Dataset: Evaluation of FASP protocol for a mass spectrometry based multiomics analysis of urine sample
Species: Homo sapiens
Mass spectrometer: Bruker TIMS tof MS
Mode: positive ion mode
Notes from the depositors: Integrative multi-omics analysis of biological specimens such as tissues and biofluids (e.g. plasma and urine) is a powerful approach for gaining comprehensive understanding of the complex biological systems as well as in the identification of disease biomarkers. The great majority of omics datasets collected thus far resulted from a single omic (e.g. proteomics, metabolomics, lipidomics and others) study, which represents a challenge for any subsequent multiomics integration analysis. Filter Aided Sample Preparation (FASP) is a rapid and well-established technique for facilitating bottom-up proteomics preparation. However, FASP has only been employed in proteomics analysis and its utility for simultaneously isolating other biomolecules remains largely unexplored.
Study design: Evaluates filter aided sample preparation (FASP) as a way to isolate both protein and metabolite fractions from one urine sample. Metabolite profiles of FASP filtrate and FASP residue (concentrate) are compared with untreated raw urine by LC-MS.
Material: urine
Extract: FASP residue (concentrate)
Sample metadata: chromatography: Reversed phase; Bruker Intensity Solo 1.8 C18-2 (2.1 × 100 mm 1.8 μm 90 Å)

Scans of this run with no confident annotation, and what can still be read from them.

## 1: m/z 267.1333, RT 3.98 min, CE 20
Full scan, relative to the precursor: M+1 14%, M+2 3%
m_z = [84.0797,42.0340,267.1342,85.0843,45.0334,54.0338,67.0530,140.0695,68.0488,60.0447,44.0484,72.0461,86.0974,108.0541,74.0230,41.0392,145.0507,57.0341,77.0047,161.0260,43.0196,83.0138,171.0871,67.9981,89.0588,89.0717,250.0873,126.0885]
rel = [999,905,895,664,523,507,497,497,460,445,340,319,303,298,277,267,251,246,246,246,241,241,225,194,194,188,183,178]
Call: Small ions: 145.0507 C7H5N4+, 89.0588 C4H9O2+, 74.0230 C2H4NO2+, 68.0488 C4H6N+, 60.0447 C2H6NO+, 54.0338 C3H4N+, 45.0334 C2H5O+, 42.0340 C2H4N+. Possible markers: 89.0588 (polyethylene glycol unit). Formula: undetermined. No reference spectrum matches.

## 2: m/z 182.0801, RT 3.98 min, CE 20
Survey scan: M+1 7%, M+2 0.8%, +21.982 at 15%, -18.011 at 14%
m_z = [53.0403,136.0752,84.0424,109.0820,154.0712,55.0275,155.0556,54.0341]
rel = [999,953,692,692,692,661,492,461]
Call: Tentative composition C9H12NO3+. Much of the strong signal is not assigned to this ion.

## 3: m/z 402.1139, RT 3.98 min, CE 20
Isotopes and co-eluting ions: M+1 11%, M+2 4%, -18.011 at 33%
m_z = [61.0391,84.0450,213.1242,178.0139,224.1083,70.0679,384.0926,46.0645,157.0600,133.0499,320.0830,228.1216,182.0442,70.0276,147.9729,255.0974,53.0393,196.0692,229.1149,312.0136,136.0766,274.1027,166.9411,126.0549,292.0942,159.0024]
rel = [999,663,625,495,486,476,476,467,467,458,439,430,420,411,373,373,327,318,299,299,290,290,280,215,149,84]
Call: Small ions: 157.0600 C6H9N2O3+, 126.0549 C6H8NO2+, 46.0645 C2H8N+. Formula: undetermined. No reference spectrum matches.

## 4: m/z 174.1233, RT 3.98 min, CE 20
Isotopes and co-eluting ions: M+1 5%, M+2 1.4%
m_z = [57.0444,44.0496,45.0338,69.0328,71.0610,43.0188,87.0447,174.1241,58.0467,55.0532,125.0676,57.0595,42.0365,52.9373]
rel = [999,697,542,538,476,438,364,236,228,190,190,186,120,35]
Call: [M+H]+ of C7H15N3O2; best candidate, uncertain: 4-[[amino(dimethylamino)methylidene]amino]butanoic acid, CN(C)C(N)=NCCCC(=O)O. Likely class: Carboxylic acids and derivatives. A better scan would help confirm this.
Possible structures for C7H15N3O2 [M+H]+ (probability): 65% 4-[[amino(dimethylamino)methylidene]amino]butanoic acid, CN(C)C(N)=NCCCC(=O)O; 4% 4-[methyl-(N'-methylcarbamimidoyl)amino]butanoic acid, CN=C(N)N(C)CCCC(=O)O; 31% something else
Assigned peaks: 174.1241 = precursor; 71.0610 = C3H7N2+ (loss of C4H9NO2); 69.0328 = C4H5O+ (loss of C3H11N3O); 57.0444 = C2H5N2+ (loss of C5H11NO2); 55.0532 = C4H7+ (loss of C3H9N3O2); 45.0338 = C2H5O+ (loss of C5H11N3O); 44.0496 = C2H6N+ (loss of C5H10N2O2)

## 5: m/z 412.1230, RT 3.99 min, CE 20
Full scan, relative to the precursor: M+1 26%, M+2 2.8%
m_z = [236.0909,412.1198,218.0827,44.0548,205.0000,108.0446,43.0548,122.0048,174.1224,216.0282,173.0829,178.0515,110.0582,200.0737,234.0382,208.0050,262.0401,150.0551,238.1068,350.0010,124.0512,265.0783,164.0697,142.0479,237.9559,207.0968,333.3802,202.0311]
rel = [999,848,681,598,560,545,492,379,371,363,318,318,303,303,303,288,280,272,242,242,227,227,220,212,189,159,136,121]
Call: Mass differences fit C6H8O6 to 236.0909. Small ions: 174.1224 C7H16N3O2+, 108.0446 C6H6NO+. Formula: undetermined. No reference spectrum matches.

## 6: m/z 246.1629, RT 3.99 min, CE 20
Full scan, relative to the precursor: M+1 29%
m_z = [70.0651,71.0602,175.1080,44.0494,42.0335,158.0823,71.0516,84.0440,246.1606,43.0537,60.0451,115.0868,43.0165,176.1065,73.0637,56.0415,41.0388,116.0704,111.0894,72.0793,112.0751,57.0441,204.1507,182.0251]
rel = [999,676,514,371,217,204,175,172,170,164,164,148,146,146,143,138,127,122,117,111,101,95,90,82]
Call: Ion C10H21N4O3+, likely [M+H]+ of C10H20N4O3; structure open. The selected precursor is its M+1 isotope peak.

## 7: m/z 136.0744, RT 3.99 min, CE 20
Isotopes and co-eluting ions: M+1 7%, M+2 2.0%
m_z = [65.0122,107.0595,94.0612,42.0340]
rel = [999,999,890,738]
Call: Ion formula C8H10NO+; adduct and structure open. A better scan would help confirm this. Much of the strong signal is not assigned to this ion.

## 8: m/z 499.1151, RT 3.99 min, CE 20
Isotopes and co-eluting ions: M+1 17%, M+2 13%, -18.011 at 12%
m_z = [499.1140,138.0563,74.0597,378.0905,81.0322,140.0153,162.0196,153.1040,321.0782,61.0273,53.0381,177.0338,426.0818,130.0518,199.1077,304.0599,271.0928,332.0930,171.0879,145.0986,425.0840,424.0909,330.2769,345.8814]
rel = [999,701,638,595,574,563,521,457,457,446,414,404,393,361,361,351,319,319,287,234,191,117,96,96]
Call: Small ions: 74.0597 C3H8NO+, 53.0381 C4H5+. Formula: undetermined. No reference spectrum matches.
